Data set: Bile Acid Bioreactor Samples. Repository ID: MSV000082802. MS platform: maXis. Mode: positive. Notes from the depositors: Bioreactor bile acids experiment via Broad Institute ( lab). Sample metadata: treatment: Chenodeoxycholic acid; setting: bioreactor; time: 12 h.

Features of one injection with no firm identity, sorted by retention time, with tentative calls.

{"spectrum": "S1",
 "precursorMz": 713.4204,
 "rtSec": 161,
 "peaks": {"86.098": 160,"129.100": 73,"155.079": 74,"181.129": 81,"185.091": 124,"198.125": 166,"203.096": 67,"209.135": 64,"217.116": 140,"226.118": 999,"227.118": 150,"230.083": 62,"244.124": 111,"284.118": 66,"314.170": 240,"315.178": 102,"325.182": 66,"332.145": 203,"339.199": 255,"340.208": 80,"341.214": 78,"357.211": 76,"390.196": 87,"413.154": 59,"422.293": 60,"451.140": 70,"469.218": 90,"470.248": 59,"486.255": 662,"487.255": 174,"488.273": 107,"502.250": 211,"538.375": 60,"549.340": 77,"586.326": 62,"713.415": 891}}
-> Ion C32H57N8O10+, likely [M+H]+ of C32H56N8O10; structure open. Class: Carboxylic acids and derivatives. This scan alone may not settle the call.
Peaks: 713.415 C32H57N8O10+ (precursor); 502.250 C21H36N5O9+; 244.124 C5H18N5O6+; 226.118 C10H16N3O3+; 181.129 C5H17N4O3+; 86.098 C5H12N+

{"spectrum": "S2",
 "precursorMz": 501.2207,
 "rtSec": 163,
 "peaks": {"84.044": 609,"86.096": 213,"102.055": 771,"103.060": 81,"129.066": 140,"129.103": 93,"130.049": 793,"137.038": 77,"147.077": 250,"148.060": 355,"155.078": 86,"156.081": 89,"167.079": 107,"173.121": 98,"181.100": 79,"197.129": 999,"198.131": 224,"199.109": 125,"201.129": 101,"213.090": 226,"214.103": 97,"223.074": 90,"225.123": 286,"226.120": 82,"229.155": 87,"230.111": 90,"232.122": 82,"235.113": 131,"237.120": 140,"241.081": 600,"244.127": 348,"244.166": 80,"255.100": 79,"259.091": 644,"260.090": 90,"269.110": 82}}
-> Ion C21H33N4O10+, likely [M+H]+ of C21H32N4O10; structure open. Class: Polypeptides.
Peaks: 259.091 C10H15N2O6+; 244.166 C11H22N3O3+; 244.127 C10H18N3O4+; 241.081 C10H13N2O5+; 237.120 C7H17N4O5+; 235.113 C17H15O+; 230.111 C9H16N3O4+; 229.155 C11H21N2O3+; 225.123 C11H17N2O3+; 223.074 C15H11O2+; 214.103 C5H16N3O6+; 213.090 C14H13O2+; 201.129 C14H17O+; 199.109 C9H15N2O3+; 197.129 C10H17N2O2+; 181.100 C14H13+; 156.081 C11H10N+; 148.060 C5H10NO4+; 147.077 C5H11N2O3+; 130.049 C5H8NO3+; 129.103 C6H13N2O+; 129.066 C5H9N2O2+; 102.055 C4H8NO2+; 86.096 C5H12N+; 84.044 C4H6NO+
Possible structures for C21H32N4O10 [M+H]+ (probability): CCC(C)C(NC(=O)C1CCC(=O)N1)C(=O)NC(CCC(=O)O)C(=O)NC(CCC(=O)O)C(=O)O (in silico) (6%); CC(C)CC(NC(=O)C1CCC(=O)N1)C(=O)NC(CCC(=O)O)C(=O)NC(CCC(=O)O)C(=O)O (in silico) (6%); other (88%)

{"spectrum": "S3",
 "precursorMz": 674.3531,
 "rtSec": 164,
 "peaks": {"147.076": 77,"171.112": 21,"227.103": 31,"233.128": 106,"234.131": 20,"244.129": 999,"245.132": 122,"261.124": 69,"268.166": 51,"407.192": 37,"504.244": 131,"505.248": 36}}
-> [M+H]+ of C32H47N7O9; a weak lead is CC(N)C(=O)NC(C(=O)N1CCCC1C(=O)NC(Cc1ccc(O)cc1)C(=O)N1CCCC1C(=O)NC(CCC(N)=O)C(=O)O)C(C)C or something close to it.
Peaks: 261.124 C14H17N2O3+; 233.128 C13H17N2O2+; 147.076 C5H11N2O3+
Possible structures for C32H47N7O9 [M+H]+ (probability): CC(N)C(=O)NC(C(=O)N1CCCC1C(=O)NC(Cc1ccc(O)cc1)C(=O)N1CCCC1C(=O)NC(CCC(N)=O)C(=O)O)C(C)C (51%); other (49%)

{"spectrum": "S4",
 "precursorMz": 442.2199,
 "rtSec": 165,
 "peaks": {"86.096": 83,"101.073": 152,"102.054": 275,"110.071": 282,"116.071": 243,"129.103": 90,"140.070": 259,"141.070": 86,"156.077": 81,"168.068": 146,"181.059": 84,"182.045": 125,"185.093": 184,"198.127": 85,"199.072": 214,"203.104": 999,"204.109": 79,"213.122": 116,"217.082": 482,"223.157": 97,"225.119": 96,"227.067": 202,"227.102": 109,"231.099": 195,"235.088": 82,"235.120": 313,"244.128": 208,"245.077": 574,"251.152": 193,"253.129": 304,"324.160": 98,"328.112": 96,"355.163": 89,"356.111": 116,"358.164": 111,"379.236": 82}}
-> Low-mass fragments fit 116.071 C5H10NO2+, 102.054 C4H8NO2+, 101.073 C4H9N2O+, 86.096 C5H12N+.

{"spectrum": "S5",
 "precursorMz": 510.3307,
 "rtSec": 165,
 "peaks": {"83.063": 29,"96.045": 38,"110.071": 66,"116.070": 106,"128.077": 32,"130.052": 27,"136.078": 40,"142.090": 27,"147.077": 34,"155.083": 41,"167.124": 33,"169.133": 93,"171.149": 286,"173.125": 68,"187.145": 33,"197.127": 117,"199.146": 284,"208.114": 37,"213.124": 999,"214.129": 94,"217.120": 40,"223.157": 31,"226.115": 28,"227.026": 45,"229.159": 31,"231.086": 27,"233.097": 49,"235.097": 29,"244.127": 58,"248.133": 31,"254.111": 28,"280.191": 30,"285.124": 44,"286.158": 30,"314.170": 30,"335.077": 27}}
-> Likely CC(C)C(N)C(=O)NC(C(=O)NC(C(=O)N1CCCC1C(=O)N1CCCC1C(=O)O)C(C)C)C(C)C or a close isomer (C25H43N5O6, [M+H]+).
Peaks: 233.097 C17H13O+; 213.124 C10H17N2O3+; 171.149 C9H19N2O+; 169.133 C9H17N2O+; 155.083 C7H11N2O2+; 116.070 C5H10NO2+; 110.071 C5H8N3+
Possible structures for C25H43N5O6 [M+H]+ (probability): CC(C)C(N)C(=O)NC(C(=O)NC(C(=O)N1CCCC1C(=O)N1CCCC1C(=O)O)C(C)C)C(C)C (73%); other (27%)

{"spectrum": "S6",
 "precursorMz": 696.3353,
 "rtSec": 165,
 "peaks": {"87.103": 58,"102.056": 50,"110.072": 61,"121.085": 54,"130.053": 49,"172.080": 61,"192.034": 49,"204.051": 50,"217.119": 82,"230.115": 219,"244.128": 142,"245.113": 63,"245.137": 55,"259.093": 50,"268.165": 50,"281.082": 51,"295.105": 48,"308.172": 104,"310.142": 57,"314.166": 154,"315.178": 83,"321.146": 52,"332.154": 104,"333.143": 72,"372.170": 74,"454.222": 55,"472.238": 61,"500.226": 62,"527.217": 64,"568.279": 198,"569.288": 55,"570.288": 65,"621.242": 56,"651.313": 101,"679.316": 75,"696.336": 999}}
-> Ion C32H47N7NaO9+, likely [M+Na]+ of C32H47N7O9; structure open. Another ion of the same compound would help confirm this.
Peaks: 696.336 C32H47N7NaO9+ (precursor); 651.313 C31H44N6NaO8+ (CH3NO lost); 102.056 C4H8NO2+

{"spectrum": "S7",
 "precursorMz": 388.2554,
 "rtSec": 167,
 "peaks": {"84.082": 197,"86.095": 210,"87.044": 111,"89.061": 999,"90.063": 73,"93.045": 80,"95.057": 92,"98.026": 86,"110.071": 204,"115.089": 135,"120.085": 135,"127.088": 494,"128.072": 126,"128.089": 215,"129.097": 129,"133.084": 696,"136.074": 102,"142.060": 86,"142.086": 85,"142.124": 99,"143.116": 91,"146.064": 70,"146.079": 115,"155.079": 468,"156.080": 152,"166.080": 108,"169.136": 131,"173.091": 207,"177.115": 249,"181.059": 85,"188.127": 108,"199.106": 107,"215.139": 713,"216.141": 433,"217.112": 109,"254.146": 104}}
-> Composition C16H38NO9+; not identified further. This scan alone may not settle the call. Some main peaks are unassigned, so the spectrum may be mixed.

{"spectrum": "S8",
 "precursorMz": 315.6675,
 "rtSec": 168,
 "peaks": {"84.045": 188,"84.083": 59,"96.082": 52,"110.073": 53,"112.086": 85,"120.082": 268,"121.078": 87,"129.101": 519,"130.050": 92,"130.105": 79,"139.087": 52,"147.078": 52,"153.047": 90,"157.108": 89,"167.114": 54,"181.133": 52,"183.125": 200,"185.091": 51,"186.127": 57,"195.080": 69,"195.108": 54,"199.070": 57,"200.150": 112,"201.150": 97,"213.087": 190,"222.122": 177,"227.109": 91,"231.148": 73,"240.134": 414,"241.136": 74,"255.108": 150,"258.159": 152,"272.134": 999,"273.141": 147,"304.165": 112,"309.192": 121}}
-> Low-mass fragments fit 96.082 C6H10N+, 84.045 C4H6NO+. Possible markers: 84.045 (glutamate or glutamine fragment).

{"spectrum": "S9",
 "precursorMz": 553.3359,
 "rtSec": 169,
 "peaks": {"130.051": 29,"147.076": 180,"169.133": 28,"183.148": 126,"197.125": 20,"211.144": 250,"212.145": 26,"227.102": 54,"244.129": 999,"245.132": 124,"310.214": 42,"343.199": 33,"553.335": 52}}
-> [M+H]+ of C26H44N6O7; a weak lead is CC(C)CC(N)C(=O)N1CCCC1C(=O)NC(C(=O)N1CCCC1C(=O)NC(CCC(N)=O)C(=O)O)C(C)C or something close to it.
Peaks: 553.335 C26H45N6O7+ (precursor); 244.129 C10H18N3O4+; 211.144 C11H19N2O2+; 183.148 C10H19N2O+; 147.076 C5H11N2O3+
Possible structures for C26H44N6O7 [M+H]+ (probability): CC(C)CC(N)C(=O)N1CCCC1C(=O)NC(C(=O)N1CCCC1C(=O)NC(CCC(N)=O)C(=O)O)C(C)C (54%); CCC(C)C(N)C(=O)N1CCCC1C(=O)NC(C(=O)N1CCCC1C(=O)NC(CCC(N)=O)C(=O)O)C(C)C (in silico) (7%); other (39%)

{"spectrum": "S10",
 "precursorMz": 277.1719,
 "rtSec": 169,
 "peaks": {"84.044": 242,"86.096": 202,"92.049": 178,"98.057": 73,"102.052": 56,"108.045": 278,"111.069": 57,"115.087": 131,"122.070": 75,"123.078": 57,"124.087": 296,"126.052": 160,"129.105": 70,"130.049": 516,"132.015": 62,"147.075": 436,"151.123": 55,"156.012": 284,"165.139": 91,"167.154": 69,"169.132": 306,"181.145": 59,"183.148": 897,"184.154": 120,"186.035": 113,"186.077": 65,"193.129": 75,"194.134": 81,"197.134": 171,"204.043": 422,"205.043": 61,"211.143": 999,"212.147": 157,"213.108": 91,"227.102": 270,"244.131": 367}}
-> Low-mass fragments fit 147.075 C5H11N2O3+, 115.087 C5H11N2O+, 86.096 C5H12N+. Possible markers: 86.096 (leucine or isoleucine immonium).

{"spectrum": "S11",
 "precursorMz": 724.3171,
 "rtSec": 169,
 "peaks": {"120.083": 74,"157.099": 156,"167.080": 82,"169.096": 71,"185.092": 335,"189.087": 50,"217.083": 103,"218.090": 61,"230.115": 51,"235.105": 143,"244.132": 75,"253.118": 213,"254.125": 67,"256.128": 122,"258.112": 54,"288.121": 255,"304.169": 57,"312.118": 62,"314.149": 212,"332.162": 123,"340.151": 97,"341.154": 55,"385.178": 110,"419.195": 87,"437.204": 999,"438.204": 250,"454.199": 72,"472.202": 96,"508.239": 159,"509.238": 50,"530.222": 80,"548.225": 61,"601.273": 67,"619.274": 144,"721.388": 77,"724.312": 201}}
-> Ion C31H46N7O13+, likely [M+H]+ of C31H45N7O13; structure open.
Peaks: 724.312 C31H46N7O13+ (precursor); 619.274 C28H39N6O10+; 601.273 C26H41N4O12+; 185.092 C8H13N2O3+; 157.099 C7H13N2O2+
Possible structures for C31H45N7O13 [M+H]+ (probability): CC(NC(=O)C(CCC(=O)O)NC(=O)C(N)CO)C(=O)N1CCCC1C(=O)NC(CO)C(=O)NC(Cc1ccccc1)C(=O)NC(CO)C(=O)O (in silico) (16%); CC(NC(=O)C(CO)NC(=O)C(N)CCC(=O)O)C(=O)N1CCCC1C(=O)NC(CO)C(=O)NC(Cc1ccccc1)C(=O)NC(CO)C(=O)O (in silico) (4%); other (80%)

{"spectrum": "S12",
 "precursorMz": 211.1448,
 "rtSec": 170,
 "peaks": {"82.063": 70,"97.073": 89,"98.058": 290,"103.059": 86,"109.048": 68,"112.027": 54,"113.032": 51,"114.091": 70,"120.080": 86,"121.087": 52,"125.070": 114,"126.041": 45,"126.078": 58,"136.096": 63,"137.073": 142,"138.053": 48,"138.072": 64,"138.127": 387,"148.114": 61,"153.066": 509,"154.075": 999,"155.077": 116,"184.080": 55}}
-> [M+H]+ of C11H18N2O2; a weak lead is Cyclo(proline-leucine), CC(C)CC1NC(=O)C2CCCN2C1=O or something close to it. Class: Carboxylic acids and derivatives.
Peaks: 153.066 C7H9N2O2+ (C4H10 lost); 148.114 C10H14N+ (CH5NO2 lost); 138.127 C9H16N+ (C2H3NO2 lost); 137.073 C7H9N2O+ (C4H10O lost); 125.070 C6H9N2O+ (C5H10O lost); 120.080 C8H10N+ (C3H9NO2 lost); 114.091 C6H12NO+ (C5H7NO lost)
Possible structures for C11H18N2O2 [M+H]+ (probability): Cyclo(proline-leucine), CC(C)CC1NC(=O)C2CCCN2C1=O (66%); other (34%)

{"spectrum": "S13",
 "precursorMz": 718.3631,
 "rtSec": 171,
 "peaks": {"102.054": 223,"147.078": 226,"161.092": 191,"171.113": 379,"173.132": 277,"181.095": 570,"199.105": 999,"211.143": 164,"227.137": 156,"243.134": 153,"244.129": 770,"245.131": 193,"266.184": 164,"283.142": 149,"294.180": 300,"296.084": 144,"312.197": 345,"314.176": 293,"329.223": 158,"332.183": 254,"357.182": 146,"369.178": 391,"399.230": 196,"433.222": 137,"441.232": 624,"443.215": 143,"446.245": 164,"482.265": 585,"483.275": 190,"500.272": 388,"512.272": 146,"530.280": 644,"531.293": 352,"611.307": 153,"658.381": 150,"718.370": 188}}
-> Ion C30H52N7O13+, likely [M+H]+ of C30H51N7O13; structure open. This scan alone may not settle the call.
Peaks: 718.370 C30H52N7O13+ (precursor); 211.143 C11H19N2O2+; 173.132 C13H17+; 171.113 C8H15N2O2+; 161.092 C6H13N2O3+; 147.078 C5H11N2O3+; 102.054 C4H8NO2+

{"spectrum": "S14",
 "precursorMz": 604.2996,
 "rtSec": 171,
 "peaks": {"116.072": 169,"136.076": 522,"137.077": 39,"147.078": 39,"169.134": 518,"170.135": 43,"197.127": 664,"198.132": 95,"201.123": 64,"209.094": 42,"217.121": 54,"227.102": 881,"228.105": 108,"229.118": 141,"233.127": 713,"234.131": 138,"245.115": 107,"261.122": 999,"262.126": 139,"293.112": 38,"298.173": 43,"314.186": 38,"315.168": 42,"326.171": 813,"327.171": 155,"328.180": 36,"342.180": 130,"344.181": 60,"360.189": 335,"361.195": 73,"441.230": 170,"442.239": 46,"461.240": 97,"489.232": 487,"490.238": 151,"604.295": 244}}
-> Likely beta-casochemotide-1, CC(C)C(NC(=O)C1CCCN1C(=O)C(N)Cc1ccc(O)cc1)C(=O)NC(CCC(=O)O)C(=O)N1CCCC1C(=O)O or a close isomer (C29H41N5O9, [M+H]+). Class: Polypeptides.
Peaks: 604.295 C29H42N5O9+ (precursor); 489.232 C24H33N4O7+; 442.239 C22H36NO8+; 261.122 C14H17N2O3+; 233.127 C13H17N2O2+; 229.118 C10H17N2O4+; 227.102 C10H15N2O4+; 201.123 C9H17N2O3+; 197.127 C10H17N2O2+; 169.134 C9H17N2O+; 136.076 C8H10NO+; 116.072 C5H10NO2+
Possible structures for C29H41N5O9 [M+H]+ (probability): beta-casochemotide-1, CC(C)C(NC(=O)C1CCCN1C(=O)C(N)Cc1ccc(O)cc1)C(=O)NC(CCC(=O)O)C(=O)N1CCCC1C(=O)O (74%); other (26%)

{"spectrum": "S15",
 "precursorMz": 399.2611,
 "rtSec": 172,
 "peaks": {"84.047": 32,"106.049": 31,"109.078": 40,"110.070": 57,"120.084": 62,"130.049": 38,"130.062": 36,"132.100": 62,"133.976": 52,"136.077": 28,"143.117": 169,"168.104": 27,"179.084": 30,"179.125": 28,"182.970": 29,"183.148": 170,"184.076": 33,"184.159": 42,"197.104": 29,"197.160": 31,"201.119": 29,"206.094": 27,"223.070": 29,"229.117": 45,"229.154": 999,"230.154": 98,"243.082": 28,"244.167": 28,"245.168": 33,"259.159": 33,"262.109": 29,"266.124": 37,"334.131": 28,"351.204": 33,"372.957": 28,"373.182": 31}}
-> Ion C19H35N4O5+, likely [M+H]+ of C19H34N4O5; structure open.
Peaks: 229.154 C11H21N2O3+; 229.117 C10H17N2O4+; 183.148 C10H19N2O+; 143.117 C7H15N2O+; 110.070 C5H8N3+
Possible structures for C19H34N4O5 [M+H]+ (probability): CCC(C)C(NC(=O)C1CCCN1C(=O)C(NC(=O)C(C)N)C(C)C)C(=O)O (20%); CCC(C)C(NC(=O)C1CCCN1C(=O)C(NC(=O)CN)C(C)CC)C(=O)O (in silico) (4%); CCC(C)C(NC(=O)C1CCCN1C(=O)C(CC(C)C)NC(=O)CN)C(=O)O (in silico) (3%); other (73%)

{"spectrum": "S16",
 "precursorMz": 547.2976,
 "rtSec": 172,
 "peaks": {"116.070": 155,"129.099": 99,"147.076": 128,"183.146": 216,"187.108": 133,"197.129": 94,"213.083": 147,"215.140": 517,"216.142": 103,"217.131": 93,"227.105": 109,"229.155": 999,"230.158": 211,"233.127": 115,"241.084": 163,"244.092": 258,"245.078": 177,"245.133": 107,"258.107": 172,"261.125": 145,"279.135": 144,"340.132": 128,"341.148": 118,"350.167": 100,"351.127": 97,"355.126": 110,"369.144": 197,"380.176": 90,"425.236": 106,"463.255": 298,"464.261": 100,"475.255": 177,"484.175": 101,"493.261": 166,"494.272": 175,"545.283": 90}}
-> Precursor loses 3 H2O to 493.261. Low-mass fragments fit 116.070 C5H10NO2+.
